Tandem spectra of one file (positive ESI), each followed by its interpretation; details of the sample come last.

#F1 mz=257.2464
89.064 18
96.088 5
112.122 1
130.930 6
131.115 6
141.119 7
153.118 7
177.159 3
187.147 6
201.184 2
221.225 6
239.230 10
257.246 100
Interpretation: Ion formula probably C16H33O2+. This scan alone may not settle the call. Observed at 539 s.

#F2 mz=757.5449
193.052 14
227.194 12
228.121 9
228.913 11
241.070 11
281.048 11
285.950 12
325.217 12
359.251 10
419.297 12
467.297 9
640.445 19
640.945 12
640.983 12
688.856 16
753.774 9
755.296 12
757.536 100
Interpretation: Ion formula probably C40H78NaO11+. Another ion of the same compound would help confirm this. Observed at 545 s.

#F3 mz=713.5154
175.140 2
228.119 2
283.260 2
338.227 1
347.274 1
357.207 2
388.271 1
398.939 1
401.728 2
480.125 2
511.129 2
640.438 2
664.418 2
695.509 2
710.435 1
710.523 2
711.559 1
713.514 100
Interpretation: The ion is C38H74NaO10+. Another ion of the same compound would help confirm this. Observed at 546 s.

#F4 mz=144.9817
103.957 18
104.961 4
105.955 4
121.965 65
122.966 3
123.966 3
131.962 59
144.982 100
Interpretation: Reads as inorganic or metal-containing ion. Observed at 548 s.

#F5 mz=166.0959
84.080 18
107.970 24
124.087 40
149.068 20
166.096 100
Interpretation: Likely formula C8H11N3O ([M+H]+, ion C8H12N3O+). This scan alone may not settle the call. Observed at 552 s.
Peaks:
- 166.096 = C8H12N3O+ precursor
- 124.087 = C6H10N3+
- 84.080 = C5H10N+

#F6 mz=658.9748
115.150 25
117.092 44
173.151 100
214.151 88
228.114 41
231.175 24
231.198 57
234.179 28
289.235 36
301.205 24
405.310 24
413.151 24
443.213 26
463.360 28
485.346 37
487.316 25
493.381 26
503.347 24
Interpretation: Small ions: 115.150 C8H19+. No confident formula. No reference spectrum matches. Observed at 553 s.

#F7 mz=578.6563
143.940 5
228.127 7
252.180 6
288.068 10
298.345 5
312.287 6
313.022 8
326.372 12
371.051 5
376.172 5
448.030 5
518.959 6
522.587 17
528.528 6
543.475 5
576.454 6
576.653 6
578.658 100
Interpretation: Ion formula probably C40H84N+. This scan alone may not settle the call. Observed at 555 s.

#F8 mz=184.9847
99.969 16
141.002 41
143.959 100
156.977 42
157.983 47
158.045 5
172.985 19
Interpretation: Reads as inorganic or metal-containing ion. This scan alone may not settle the call. Observed at 556 s.

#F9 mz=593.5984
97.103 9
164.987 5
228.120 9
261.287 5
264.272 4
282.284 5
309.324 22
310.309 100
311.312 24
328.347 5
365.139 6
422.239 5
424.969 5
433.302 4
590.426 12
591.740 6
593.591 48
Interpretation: Likely formula C38H76N2O2 ([M+H]+, ion C38H77N2O2+). This scan alone may not settle the call. Observed at 560 s.
Chance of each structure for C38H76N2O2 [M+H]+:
- CCCCCCCCCCCCCCCCCC(=O)NCCNC(=O)CCCCCCCCCCCCCCCCC (27%)
- CC(C)CCCCCCCCCCCCCCC(=O)NCCNC(=O)CCCCCCCCCCCCCCC(C)C (4%)
- other (69%)
Peaks:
- 593.591 = C38H77N2O2+ precursor
- 310.309 = C20H40NO+
- 309.324 = C20H41N2+

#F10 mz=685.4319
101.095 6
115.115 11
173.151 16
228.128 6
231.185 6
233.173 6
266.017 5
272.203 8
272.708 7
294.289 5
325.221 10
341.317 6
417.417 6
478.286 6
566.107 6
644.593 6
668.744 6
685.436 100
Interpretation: Ion formula probably C42H63NaO4P+. Another ion of the same compound would help confirm this. Observed at 563 s.

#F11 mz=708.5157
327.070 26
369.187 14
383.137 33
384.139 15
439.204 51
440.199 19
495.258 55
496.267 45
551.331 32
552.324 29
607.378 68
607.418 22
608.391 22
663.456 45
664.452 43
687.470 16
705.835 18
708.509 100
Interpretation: Mass differences fit C2H7N to 663.456. Tentative formulas, best first: C37H75NO9P+, score 0.28. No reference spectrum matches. Observed at 565 s.

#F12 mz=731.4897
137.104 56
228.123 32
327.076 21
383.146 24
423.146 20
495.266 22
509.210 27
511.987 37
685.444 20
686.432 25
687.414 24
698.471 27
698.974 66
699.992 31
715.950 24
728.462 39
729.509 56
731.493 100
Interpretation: Mass differences fit C2H7N to 686.432, C2H6O to 685.444. No confident formula. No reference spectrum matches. Observed at 566 s.

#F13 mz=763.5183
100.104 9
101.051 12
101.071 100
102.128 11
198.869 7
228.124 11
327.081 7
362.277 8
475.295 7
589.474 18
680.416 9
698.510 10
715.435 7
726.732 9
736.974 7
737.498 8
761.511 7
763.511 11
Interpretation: Small ions: 102.128 C6H16N+, 101.071 C4H9N2O+. No confident formula. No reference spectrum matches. Observed at 567 s.

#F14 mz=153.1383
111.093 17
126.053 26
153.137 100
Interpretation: Ion formula probably C9H17N2+. This scan alone may not settle the call. Observed at 568 s.

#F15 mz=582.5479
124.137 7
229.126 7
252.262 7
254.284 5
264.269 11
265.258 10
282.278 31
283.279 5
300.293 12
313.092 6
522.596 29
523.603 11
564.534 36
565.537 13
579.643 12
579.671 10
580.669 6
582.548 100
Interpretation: Tentatively the lipid Cer 36:1;O3 (C36H71NO4, [M+H]+). Observed at 576 s.

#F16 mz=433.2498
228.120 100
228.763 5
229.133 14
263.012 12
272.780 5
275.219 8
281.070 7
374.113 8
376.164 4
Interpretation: [2M+Na]+ of C9H19NO4; best candidate, uncertain: Dexpanthenol, CC(C)(CO)C(O)C(=O)NCCCO. Another ion of the same compound would help confirm this. Observed at 586 s.
Peaks:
- 275.219 = C15H31O4+

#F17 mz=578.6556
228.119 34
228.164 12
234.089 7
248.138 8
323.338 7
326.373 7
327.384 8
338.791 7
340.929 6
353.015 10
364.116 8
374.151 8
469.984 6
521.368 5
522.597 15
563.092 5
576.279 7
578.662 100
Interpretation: Ion formula probably C40H84N+. This scan alone may not settle the call. Observed at 589 s.

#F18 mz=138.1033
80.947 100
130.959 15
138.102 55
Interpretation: Ion formula probably C7H12N3+. This scan alone may not settle the call. Observed at 591 s.

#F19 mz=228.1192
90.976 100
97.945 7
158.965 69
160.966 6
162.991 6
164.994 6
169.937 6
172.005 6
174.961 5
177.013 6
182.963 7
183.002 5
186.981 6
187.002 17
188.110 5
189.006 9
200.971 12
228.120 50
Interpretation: Ion formula probably C9H19NNaO4+. Another ion of the same compound would help confirm this. Much of the strong signal is not assigned to this ion. Observed at 597 s.

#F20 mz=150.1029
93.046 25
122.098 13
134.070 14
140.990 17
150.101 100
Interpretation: Ion formula probably C8H12N3+. Observed at 598 s.
Chance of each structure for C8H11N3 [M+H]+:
- 4-N-cyclopropylpyridine-3,4-diamine, Nc1cnccc1NC1CC1 (15%)
- 3-methyl-1,2,3,4-tetrahydropyrido[3,4-b]pyrazine, CC1CNc2ccncc2N1 (4%)
- 5-methyl-N-[(Z)-prop-1-enyl]pyrimidin-4-amine, CC=CNc1ncncc1C (3%)
- other (78%)
Peaks:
- 150.101 = C8H12N3+ precursor
- 134.070 = C7H8N3+
- 93.046 = C5H5N2+

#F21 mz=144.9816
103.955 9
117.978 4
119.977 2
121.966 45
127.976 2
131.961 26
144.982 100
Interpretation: Reads as inorganic or metal-containing ion. Observed at 598 s.

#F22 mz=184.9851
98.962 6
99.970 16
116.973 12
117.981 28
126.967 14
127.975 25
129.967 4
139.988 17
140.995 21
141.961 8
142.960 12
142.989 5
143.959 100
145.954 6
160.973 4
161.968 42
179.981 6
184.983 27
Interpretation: Reads as inorganic or metal-containing ion. Observed at 599 s.

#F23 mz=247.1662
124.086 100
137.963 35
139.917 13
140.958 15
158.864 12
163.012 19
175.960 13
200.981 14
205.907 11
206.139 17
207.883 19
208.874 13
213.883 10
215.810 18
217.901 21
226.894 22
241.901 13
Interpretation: The ion is C12H19N6+. This scan alone may not settle the call. Much of the strong signal is not assigned to this ion. Observed at 599 s.

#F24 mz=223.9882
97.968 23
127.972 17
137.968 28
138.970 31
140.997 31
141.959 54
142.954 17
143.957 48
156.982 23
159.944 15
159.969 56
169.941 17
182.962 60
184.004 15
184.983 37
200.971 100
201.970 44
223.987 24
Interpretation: Reads as inorganic or metal-containing ion. This scan alone may not settle the call. Observed at 599 s.

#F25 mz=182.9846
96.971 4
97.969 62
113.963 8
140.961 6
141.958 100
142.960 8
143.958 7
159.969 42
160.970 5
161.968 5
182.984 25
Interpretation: Reads as inorganic or metal-containing ion. Observed at 600 s.

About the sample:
Mass spectrometer: maXis
Preparation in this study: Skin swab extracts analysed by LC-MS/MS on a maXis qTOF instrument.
Run details: run type: pooled QC
Study: skin swabs
Repository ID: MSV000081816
